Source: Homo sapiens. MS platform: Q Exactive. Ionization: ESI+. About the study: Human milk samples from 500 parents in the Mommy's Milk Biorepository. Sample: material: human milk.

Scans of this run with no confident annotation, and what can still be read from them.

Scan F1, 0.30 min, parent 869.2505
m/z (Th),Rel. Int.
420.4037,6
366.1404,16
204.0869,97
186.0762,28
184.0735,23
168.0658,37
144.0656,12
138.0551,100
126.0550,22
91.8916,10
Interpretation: Low-mass fragments fit 168.0658 C8H10NO3+, 144.0656 C6H10NO3+, 138.0551 C7H8NO2+, 126.0550 C6H8NO2+.

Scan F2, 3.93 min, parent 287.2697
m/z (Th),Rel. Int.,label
287.2694,19,precursor
271.2458,2,
270.2432,10,C16H32NO2+ (NH3 lost)
227.2203,16,
226.2168,100,C14H28NO+ (C2H7NO lost)
220.9349,8,
111.1169,2,
90.9767,27,
88.0758,3,
82.9453,3,
Interpretation: Tentative composition C16H35N2O2+. This ion alone may not settle the call.

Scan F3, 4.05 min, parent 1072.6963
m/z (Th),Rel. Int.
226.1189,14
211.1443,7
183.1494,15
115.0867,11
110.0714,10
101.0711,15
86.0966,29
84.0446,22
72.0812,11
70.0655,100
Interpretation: Low-mass fragments fit 115.0867 C5H11N2O+, 110.0714 C5H8N3+, 101.0711 C4H9N2O+, 86.0966 C5H12N+, 84.0446 C4H6NO+, 72.0812 C4H10N+, 70.0655 C4H8N+. Possible markers: 86.0966 (leucine or isoleucine immonium), 84.0446 (glutamate or glutamine fragment), 70.0655 (proline immonium).

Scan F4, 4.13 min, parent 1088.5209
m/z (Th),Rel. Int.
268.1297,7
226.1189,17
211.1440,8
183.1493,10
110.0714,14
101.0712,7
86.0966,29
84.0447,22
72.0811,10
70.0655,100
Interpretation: Low-mass fragments fit 110.0714 C5H8N3+, 101.0712 C4H9N2O+, 86.0966 C5H12N+, 84.0447 C4H6NO+, 72.0811 C4H10N+, 70.0655 C4H8N+. Possible markers: 86.0966 (leucine or isoleucine immonium), 84.0447 (glutamate or glutamine fragment), 70.0655 (proline immonium).

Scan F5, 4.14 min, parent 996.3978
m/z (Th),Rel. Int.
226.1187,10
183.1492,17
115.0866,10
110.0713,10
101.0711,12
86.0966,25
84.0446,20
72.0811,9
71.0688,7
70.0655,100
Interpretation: Low-mass fragments fit 115.0866 C5H11N2O+, 110.0713 C5H8N3+, 101.0711 C4H9N2O+, 86.0966 C5H12N+, 84.0446 C4H6NO+, 72.0811 C4H10N+, 70.0655 C4H8N+. Possible markers: 86.0966 (leucine or isoleucine immonium), 84.0446 (glutamate or glutamine fragment), 70.0655 (proline immonium).

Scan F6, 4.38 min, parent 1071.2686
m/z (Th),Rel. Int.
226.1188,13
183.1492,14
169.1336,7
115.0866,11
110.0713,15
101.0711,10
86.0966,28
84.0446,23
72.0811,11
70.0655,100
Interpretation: Low-mass fragments fit 169.1336 C9H17N2O+, 115.0866 C5H11N2O+, 110.0713 C5H8N3+, 101.0711 C4H9N2O+, 86.0966 C5H12N+, 84.0446 C4H6NO+, 72.0811 C4H10N+, 70.0655 C4H8N+. Possible markers: 110.0713 (histidine immonium), 86.0966 (leucine or isoleucine immonium), 84.0446 (glutamate or glutamine fragment).

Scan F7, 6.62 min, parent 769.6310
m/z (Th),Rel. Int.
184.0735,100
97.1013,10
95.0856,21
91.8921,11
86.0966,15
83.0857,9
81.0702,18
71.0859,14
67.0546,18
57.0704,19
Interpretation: Low-mass fragments fit 97.1013 C7H13+, 95.0856 C7H11+, 86.0966 C5H12N+, 83.0857 C6H11+, 81.0702 C6H9+, 71.0859 C5H11+, 67.0546 C5H7+, 57.0704 C4H9+.

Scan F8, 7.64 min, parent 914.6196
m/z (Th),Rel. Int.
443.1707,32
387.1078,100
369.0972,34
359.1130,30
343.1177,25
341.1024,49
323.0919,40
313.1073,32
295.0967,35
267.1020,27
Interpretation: Unassigned.
